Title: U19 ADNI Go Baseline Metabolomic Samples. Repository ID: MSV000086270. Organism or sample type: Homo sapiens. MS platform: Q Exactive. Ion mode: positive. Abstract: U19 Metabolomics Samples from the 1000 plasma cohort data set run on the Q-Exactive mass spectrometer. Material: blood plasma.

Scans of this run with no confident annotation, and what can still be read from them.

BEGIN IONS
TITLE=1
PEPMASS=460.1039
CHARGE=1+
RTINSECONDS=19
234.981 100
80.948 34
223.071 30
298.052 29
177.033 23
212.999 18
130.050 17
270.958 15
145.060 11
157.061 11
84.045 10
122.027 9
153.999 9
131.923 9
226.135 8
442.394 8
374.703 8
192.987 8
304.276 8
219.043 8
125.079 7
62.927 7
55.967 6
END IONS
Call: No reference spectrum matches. Formula: undetermined. Mass differences fit C6H10O5 to 298.052. Small ions: 157.061 C6H9N2O3+, 145.060 C5H9N2O3+, 130.050 C5H8NO3+, 84.045 C4H6NO+.

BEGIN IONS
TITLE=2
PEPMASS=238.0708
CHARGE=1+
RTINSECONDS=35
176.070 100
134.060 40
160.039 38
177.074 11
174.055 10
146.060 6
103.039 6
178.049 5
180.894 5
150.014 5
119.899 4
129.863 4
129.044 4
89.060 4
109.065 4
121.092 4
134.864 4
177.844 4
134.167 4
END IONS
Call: Best ion formula, uncertain: C11H12NO5+. Confidence 0.65.
Peaks: 178.049 = C9H8NO3+ (C2H4O2 lost) | 176.070 = C10H10NO2+ (CH2O3 lost) | 174.055 = C10H8NO2+ (CH2O2 + H2O lost) | 160.039 = C9H6NO2+ (C2H6O3 lost) | 146.060 = C9H8NO+ (C2H4O4 lost) | 134.060 = C8H8NO+ (C3H4O4 lost) | 109.065 = C7H9O+ (C4H3NO4 lost) | 103.039 = C4H7O3+ (C7H5NO2 lost)

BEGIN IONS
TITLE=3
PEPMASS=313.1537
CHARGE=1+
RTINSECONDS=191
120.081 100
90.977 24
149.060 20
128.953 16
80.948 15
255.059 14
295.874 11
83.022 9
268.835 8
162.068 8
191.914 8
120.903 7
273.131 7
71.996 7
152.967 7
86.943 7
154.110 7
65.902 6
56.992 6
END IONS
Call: Tentatively Phe-Phe, NC(Cc1ccccc1)C(=O)NC(Cc1ccccc1)C(=O)O or a related isomer (C18H20N2O3, [M+H]+). A better scan would help confirm this. Confidence 0.62.
Possible structures for C18H20N2O3 [M+H]+ (probability): Phe-Phe, NC(Cc1ccccc1)C(=O)NC(Cc1ccccc1)C(=O)O: 62% | other: 38%
Peaks: 149.060 = C9H9O2+ (C9H12N2O lost) | 120.081 = C8H10N+ (C10H11NO3 lost)

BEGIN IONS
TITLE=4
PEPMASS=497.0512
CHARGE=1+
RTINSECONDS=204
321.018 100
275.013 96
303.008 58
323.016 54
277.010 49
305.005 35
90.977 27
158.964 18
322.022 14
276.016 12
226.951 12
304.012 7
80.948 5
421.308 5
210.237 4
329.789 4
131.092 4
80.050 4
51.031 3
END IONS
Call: [M+H]+ of C21H18Cl2N2O8; probably O=C1Nc2ccc(Cl)cc2C(c2ccccc2Cl)=NC1OC1OC(C(=O)O)C(O)C(O)C1O or a near isomer. Likely class: Organooxygen compounds. Confidence 0.72.
Possible structures for C21H18Cl2N2O8 [M+H]+ (probability): O=C1Nc2ccc(Cl)cc2C(c2ccccc2Cl)=NC1OC1OC(C(=O)O)C(O)C(O)C1O: 72% | other: 28%
Peaks: 321.018 = C15H11Cl2N2O2+ (C6H8O6 lost) | 305.005 = C11H10ClO8+ (C10H9ClN2 lost) | 303.008 = C15H9Cl2N2O+ (C6H10O7 lost) | 277.010 = C10H10ClO7+ | 275.013 = C14H9Cl2N2+ | 226.951 = C6H5Cl2O5+ | 158.964 = C6H3Cl2N+•

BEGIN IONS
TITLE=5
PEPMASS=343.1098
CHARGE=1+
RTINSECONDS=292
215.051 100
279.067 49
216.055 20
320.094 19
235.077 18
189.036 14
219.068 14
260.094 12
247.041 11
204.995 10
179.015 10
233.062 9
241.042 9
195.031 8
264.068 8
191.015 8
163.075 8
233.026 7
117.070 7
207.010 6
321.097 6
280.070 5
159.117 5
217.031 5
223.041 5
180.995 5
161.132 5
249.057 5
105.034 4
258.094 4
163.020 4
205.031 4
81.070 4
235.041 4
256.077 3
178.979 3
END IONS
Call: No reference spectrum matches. Formula: undetermined. Small ions: 159.117 C12H15+, 117.070 C9H9+.

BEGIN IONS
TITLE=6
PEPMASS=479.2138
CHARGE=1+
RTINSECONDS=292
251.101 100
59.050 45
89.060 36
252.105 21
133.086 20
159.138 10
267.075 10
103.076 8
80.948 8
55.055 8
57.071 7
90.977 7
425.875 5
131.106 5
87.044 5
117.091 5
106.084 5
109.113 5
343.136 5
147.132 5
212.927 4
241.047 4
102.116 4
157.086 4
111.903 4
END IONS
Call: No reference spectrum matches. Formula: undetermined. Small ions: 159.138 C9H19O2+, 133.086 C6H13O3+, 131.106 C7H15O2+, 117.091 C6H13O2+, 103.076 C5H11O2+, 87.044 C4H7O2+.

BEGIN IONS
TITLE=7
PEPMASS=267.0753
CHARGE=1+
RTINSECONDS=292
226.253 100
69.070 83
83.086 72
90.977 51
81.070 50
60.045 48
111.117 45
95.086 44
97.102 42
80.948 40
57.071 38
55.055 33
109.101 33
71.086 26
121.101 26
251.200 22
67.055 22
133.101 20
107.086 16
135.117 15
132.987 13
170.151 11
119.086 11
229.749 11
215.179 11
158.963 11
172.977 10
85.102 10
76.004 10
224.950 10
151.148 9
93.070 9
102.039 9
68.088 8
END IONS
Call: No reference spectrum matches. Formula: undetermined. Small ions: 119.086 C9H11+, 93.070 C7H9+, 83.086 C6H11+, 81.070 C6H9+.
